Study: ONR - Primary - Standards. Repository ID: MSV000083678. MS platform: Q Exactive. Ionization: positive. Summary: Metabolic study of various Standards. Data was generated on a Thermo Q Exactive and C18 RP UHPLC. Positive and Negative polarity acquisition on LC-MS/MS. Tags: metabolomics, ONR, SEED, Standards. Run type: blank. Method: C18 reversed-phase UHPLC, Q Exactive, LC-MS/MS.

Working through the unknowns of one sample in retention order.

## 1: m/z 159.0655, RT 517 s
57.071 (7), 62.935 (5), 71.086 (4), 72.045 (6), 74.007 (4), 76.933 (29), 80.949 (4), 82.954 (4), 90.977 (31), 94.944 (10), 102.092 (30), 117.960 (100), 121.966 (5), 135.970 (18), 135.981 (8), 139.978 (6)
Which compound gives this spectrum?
Likely inorganic or metal-containing ion. Confidence 0.80.

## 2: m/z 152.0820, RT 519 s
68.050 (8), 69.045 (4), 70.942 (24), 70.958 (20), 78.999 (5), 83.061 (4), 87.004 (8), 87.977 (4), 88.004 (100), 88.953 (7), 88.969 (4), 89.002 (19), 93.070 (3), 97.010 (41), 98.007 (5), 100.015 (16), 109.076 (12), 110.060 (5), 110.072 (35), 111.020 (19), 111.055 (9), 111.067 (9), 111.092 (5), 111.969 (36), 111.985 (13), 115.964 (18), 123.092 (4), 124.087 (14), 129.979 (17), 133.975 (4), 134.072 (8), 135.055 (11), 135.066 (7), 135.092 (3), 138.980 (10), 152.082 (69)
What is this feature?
Tentative composition C7H10N3O+.

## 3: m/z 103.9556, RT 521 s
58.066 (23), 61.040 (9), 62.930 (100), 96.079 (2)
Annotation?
Likely inorganic or metal-containing ion. Confidence 0.80.
